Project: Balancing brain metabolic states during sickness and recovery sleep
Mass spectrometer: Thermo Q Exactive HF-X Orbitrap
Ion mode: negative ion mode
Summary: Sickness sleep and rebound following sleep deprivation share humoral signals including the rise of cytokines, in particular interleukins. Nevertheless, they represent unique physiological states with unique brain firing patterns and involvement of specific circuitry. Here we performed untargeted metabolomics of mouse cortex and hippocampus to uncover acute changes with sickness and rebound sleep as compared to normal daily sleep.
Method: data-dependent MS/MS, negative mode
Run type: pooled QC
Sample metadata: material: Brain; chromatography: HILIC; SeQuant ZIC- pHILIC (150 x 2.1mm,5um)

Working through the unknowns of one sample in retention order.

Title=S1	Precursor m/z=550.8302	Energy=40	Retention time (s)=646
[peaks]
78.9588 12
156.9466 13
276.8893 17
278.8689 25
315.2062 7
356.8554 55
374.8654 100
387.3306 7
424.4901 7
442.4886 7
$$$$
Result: Reads as inorganic or metal-containing ion.

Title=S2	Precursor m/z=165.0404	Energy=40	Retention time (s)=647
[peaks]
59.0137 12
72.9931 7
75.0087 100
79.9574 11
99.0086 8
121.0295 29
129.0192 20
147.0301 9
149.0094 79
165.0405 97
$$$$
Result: Tentatively Xylonic acid, O=C(O)C(O)C(O)C(O)CO (C5H10O6, [M-H]-).
Ranked candidates for C5H10O6 [M-H]-: Xylonic acid, O=C(O)C(O)C(O)C(O)CO 0.70; none of these 0.30
Peak assignments: 165.0405 C5H9O6- precursor; 149.0094 C4H5O6- (CH4 lost); 147.0301 C5H7O5- (H2O lost); 129.0192 C5H5O4- (2 H2O lost); 99.0086 C4H3O3- (CH6O3 lost); 75.0087 C2H3O3- (C3H6O3 lost); 72.9931 C2HO3- (C3H8O3 lost); 59.0137 C2H3O2-

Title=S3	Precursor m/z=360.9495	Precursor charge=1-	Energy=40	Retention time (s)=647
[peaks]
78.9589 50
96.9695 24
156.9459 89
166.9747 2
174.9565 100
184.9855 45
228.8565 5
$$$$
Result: Reads as inorganic or metal-containing ion.

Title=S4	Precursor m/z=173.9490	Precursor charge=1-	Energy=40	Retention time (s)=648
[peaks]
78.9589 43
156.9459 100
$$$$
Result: Reads as inorganic or metal-containing ion. The spectrum may be mixed.

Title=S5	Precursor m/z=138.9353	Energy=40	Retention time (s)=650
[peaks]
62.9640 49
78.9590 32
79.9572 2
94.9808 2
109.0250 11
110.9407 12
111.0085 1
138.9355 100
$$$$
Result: Reads as inorganic or metal-containing ion.

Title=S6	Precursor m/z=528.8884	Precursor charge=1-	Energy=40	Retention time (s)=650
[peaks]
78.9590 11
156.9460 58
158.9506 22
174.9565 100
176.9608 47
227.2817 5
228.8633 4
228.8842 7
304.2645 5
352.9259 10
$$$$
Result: Reads as inorganic or metal-containing ion.

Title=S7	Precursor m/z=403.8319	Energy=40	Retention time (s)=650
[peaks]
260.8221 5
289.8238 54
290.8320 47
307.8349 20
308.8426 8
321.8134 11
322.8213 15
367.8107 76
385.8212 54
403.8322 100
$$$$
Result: Reads as inorganic or metal-containing ion.

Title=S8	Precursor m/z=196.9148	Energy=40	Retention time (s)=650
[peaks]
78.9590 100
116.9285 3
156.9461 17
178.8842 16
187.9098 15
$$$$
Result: Reads as inorganic or metal-containing ion.

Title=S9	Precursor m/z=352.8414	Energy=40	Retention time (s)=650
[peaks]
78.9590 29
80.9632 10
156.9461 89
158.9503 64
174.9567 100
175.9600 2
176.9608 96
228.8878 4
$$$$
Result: Reads as inorganic or metal-containing ion. The spectrum may be mixed.

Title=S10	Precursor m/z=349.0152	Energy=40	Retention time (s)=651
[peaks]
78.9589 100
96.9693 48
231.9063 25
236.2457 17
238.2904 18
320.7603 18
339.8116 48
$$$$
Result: Reads as inorganic or metal-containing ion.

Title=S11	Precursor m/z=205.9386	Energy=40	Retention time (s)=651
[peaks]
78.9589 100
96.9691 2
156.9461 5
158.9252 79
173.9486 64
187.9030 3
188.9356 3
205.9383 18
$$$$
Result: Reads as inorganic or metal-containing ion.

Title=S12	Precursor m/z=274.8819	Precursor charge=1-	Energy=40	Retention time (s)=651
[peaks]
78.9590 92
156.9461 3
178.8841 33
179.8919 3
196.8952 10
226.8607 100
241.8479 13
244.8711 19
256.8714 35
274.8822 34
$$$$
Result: Reads as inorganic or metal-containing ion.

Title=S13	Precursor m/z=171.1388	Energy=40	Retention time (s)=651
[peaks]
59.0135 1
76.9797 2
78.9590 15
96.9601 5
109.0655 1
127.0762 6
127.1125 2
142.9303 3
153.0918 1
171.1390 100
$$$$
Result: C10H19O2-; most likely C10H20O2 as [M-H]-. No structure assigned.

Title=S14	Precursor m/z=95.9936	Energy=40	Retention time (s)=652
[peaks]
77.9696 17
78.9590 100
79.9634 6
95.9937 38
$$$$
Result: CH4O3P-; most likely CH5O3P as [M-H]-. No structure assigned. What was isolated is the M+1 isotope of that ion. The spectrum may be mixed.

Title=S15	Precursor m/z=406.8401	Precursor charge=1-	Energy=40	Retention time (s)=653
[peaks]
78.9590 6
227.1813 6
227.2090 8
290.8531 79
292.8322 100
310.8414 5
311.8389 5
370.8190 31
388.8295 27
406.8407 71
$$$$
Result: Reads as inorganic or metal-containing ion.

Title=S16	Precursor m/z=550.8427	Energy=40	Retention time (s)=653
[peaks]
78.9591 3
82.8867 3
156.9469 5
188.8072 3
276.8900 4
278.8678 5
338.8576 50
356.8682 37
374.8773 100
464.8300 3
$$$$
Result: Reads as inorganic or metal-containing ion.

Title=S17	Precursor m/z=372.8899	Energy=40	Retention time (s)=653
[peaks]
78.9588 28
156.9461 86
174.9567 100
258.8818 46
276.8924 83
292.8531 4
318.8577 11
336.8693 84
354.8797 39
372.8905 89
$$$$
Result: Reads as inorganic or metal-containing ion.

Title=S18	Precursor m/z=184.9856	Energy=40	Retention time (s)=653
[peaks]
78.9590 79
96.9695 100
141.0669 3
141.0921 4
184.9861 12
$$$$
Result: Reads as inorganic or metal-containing ion.

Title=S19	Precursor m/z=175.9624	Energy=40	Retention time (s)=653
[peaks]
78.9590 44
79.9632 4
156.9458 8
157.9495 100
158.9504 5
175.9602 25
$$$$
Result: Reads as inorganic or metal-containing ion.

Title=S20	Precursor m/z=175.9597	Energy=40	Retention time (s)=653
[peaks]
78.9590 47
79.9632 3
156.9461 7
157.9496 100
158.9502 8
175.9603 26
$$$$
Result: Reads as inorganic or metal-containing ion.

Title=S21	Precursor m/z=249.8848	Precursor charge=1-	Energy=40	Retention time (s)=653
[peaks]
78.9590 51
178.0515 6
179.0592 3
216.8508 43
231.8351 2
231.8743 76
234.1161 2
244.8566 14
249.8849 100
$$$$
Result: Reads as inorganic or metal-containing ion.

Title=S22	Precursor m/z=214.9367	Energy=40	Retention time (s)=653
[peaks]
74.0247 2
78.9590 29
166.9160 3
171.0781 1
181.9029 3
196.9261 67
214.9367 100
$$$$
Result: Reads as inorganic or metal-containing ion.

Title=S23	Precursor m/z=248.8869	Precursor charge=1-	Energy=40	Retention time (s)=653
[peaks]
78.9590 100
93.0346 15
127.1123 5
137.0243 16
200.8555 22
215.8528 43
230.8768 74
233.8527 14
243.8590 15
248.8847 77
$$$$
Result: Reads as inorganic or metal-containing ion.

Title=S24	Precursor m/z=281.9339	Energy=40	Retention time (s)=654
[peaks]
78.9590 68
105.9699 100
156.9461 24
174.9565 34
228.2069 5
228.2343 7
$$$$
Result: Reads as inorganic or metal-containing ion.

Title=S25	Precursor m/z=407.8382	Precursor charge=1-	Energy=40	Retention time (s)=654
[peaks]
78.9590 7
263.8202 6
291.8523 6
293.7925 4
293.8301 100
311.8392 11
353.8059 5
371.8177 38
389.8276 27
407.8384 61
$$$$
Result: Reads as inorganic or metal-containing ion.

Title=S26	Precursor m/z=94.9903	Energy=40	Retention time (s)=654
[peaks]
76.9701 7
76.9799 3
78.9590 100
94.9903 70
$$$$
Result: CH4O3P-; most likely CH5O3P as [M-H]-. No structure assigned.
Ranked candidates for CH5O3P [M-H]-: Methylphosphonic acid, CP(=O)(O)O 0.46; phosphanylmethanetriol, OC(O)(O)P 0.03; none of these 0.51
Peak assignments: 94.9903 CH4O3P- precursor; 78.9590 O3P- (CH4 lost)

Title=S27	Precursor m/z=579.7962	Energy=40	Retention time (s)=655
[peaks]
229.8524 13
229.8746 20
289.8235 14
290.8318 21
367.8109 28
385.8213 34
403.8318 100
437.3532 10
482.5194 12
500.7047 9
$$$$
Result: Reads as inorganic or metal-containing ion.

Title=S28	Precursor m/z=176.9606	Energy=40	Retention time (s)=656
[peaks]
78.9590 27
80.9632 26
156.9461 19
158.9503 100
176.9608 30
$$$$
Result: Reads as inorganic or metal-containing ion.

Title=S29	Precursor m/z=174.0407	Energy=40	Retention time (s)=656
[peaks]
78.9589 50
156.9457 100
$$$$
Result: Tentative composition C6H8NO5-. Much of the strong signal is not assigned to this ion. The spectrum may be mixed.

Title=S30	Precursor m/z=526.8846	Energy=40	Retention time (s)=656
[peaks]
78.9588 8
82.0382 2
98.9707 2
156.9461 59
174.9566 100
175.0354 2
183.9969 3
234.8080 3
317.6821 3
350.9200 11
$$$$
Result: Reads as inorganic or metal-containing ion.

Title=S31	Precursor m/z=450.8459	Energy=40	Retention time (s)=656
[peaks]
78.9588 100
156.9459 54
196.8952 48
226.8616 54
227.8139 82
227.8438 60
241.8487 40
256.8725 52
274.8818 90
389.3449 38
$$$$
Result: Reads as inorganic or metal-containing ion.

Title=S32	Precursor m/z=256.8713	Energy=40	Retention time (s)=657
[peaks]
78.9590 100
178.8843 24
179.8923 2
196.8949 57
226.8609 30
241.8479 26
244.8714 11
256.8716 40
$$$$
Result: Reads as inorganic or metal-containing ion.

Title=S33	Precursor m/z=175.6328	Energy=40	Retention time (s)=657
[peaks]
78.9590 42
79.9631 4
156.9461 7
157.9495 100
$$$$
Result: Reads as inorganic or metal-containing ion. The spectrum may be mixed.

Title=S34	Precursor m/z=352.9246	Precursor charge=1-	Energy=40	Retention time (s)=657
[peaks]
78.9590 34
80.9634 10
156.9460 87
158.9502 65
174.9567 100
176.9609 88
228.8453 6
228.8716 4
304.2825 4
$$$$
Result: Reads as inorganic or metal-containing ion.
